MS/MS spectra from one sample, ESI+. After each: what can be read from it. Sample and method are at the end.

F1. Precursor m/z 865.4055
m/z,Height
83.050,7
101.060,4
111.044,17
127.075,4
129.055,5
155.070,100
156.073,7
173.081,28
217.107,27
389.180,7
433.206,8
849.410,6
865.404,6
Ion C40H65O20+, likely [M+H]+ of C40H64O20; structure open. It comes off at 351 s.
Chance of each structure for C40H64O20 [M+H]+: O=C1CCCCC(=O)OCCOCCOC(=O)CCCCC(=O)OCCOCCOC(=O)CCCCC(=O)OCCOCCOC(=O)CCCCC(=O)OCCOCCO1 (in silico) 0.20 | something else 0.80

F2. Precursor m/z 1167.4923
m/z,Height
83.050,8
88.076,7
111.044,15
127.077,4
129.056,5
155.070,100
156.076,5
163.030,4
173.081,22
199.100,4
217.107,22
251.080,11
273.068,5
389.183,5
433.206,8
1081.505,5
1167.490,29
Low-mass fragments fit 88.076 C4H10NO+, 83.050 C5H7O+. It comes off at 352 s.

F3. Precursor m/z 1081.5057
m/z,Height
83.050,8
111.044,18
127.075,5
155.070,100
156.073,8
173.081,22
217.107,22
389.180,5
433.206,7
Ion formula probably C50H81O25+. It comes off at 352 s.

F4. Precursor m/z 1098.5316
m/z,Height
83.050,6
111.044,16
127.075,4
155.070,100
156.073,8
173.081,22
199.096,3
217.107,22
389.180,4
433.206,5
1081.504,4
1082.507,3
Ion C50H84NO25+, likely [M+NH4]+ of C50H80O25; structure open. It comes off at 352 s.

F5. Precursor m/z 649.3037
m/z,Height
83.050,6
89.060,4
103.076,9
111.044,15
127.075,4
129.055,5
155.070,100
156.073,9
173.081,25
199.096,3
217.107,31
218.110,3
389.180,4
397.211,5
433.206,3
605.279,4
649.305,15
Ion formula probably C30H49O15+. It comes off at 353 s.
Chance of each structure for C30H48O15 [M+H]+: O=C1CCCCC(=O)OCCOCCOC(=O)CCCCC(=O)OCCOCCOC(=O)CCCCC(=O)OCCOCCO1 (in silico) 0.22 | something else 0.78

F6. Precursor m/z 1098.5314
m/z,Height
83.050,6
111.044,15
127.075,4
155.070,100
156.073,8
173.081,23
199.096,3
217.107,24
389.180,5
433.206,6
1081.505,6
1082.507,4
Ion C50H84NO25+, likely [M+NH4]+ of C50H80O25; structure open. It comes off at 358 s.

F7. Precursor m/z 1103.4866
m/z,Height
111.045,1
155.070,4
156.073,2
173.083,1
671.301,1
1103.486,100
Ion formula probably C52H79O25+. A better scan would help confirm this. It comes off at 358 s.
Chance of each structure for C52H78O25 [M+H]+: COCC1OC(OC2C(COCc3ccccc3)OC(C)C(OC)C2OC)C(OC)C(OC)C1OC1OC(CO)C(OC2OC(CO)C(OC3OC4COC(c5ccccc5)OC4C(O)C3O)C(O)C2O)C(OC)C1OC 0.11 | something else 0.89

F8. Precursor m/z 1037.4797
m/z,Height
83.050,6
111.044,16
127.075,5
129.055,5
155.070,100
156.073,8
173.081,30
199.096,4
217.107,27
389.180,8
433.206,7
Ion formula probably C48H77O24+. It comes off at 358 s.

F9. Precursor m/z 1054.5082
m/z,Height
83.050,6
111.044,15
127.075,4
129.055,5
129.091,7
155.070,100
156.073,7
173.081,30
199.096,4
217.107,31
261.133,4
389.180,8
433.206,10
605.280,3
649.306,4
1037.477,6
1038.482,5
Ion formula probably C48H80NO24+. It comes off at 360 s.

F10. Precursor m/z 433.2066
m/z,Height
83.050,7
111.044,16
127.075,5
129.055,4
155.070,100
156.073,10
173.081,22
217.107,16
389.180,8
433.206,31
[M+H]+ of C20H32O10; best candidate, uncertain: 1,4,7,14,17,20-hexaoxacyclohexacosane-8,13,21,26-tetrone, O=C1CCCCC(=O)OCCOCCOC(=O)CCCCC(=O)OCCOCCO1. It comes off at 362 s.
Chance of each structure for C20H32O10 [M+H]+: 1,4,7,14,17,20-hexaoxacyclohexacosane-8,13,21,26-tetrone, O=C1CCCCC(=O)OCCOCCOC(=O)CCCCC(=O)OCCOCCO1 0.67 | something else 0.33

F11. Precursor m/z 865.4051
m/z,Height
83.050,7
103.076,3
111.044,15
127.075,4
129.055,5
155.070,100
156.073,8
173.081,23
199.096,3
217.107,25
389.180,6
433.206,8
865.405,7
Ion formula probably C40H65O20+. It comes off at 362 s.

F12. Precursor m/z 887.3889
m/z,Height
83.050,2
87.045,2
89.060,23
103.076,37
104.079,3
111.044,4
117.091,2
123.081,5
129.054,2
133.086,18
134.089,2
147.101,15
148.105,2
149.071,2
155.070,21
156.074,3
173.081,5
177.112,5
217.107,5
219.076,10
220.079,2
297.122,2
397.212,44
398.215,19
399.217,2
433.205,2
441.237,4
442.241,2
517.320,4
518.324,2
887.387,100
Ion C40H64NaO20+, likely [M+Na]+ of C40H64O20; structure open. This ion alone may not settle the call. It comes off at 363 s.

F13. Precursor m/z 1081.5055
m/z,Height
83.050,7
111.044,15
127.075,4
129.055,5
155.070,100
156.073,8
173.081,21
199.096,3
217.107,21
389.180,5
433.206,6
Ion formula probably C50H81O25+. It comes off at 363 s.

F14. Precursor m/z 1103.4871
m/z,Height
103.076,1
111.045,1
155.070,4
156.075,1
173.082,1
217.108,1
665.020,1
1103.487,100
Ion formula probably C52H79O25+. A better scan would help confirm this. It comes off at 365 s.
Chance of each structure for C52H78O25 [M+H]+: COCC1OC(OC2C(COCc3ccccc3)OC(C)C(OC)C2OC)C(OC)C(OC)C1OC1OC(CO)C(OC2OC(CO)C(OC3OC4COC(c5ccccc5)OC4C(O)C3O)C(O)C2O)C(OC)C1OC 0.11 | something else 0.89

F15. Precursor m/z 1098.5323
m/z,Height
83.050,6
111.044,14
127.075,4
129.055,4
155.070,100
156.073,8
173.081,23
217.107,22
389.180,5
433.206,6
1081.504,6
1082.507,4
Ion C50H84NO25+, likely [M+NH4]+ of C50H80O25; structure open. It comes off at 365 s.

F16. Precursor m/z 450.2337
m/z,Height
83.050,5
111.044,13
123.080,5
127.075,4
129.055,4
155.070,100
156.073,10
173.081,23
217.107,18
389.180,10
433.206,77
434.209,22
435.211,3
Neutral losses: NH3 to 433.206. [M+NH4]+ of C20H32O10, probably 1,4,7,14,17,20-hexaoxacyclohexacosane-8,13,21,26-tetrone, O=C1CCCCC(=O)OCCOCCOC(=O)CCCCC(=O)OCCOCCO1. It comes off at 365 s.
Chance of each structure for C20H32O10 [M+NH4]+: 1,4,7,14,17,20-hexaoxacyclohexacosane-8,13,21,26-tetrone, O=C1CCCCC(=O)OCCOCCOC(=O)CCCCC(=O)OCCOCCO1 0.74 | something else 0.26

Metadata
Organism: Homo sapiens
MS platform: Q Exactive
Study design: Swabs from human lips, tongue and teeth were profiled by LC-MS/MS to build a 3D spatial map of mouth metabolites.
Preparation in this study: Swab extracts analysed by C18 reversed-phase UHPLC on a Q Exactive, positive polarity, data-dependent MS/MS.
Method: C18 RP-UHPLC, Q Exactive, positive mode
Material: mouth swab
Study: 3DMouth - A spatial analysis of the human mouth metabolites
